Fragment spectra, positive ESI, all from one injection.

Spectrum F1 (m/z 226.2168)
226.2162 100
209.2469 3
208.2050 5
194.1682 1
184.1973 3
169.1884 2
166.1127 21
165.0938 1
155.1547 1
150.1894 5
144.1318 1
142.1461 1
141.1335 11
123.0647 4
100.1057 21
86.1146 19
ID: Best ion formula, uncertain: C14H28NO+. A better scan would help confirm this. Retention time: 1662 s.

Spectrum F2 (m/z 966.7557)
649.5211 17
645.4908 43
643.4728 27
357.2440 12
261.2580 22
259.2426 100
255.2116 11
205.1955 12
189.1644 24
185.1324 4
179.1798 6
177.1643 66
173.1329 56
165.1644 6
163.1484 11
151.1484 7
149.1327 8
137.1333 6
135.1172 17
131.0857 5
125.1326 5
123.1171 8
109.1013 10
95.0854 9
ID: Fragments: 645.4908 C43H65O4+, 643.4728 C43H63O4+, 259.2426 C19H31+, 189.1644 C14H21+, 177.1643 C13H21+, 173.1329 C13H17+. C63H100NO6+; most likely C63H96O6 as [M+NH4]+. No structure assigned. Retention time: 1668 s.

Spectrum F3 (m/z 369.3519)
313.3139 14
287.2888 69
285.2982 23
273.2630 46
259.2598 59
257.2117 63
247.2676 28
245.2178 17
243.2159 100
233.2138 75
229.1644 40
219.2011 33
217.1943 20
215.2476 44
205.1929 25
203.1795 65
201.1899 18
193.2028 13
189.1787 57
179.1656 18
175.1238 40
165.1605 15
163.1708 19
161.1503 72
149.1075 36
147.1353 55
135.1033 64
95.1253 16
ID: Best ion formula, uncertain: C27H45+. A better scan would help confirm this. Much of the strong signal is not assigned to this ion. Retention time: 1671 s.

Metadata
MS platform: LTQ Velos ETD
Study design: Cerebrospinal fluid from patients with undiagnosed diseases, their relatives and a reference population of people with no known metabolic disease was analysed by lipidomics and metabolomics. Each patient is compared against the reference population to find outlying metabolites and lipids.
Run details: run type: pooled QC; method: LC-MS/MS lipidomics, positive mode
Project: Undiagnosed Disease Network Study Results, CSF lipidomics and metabolomics
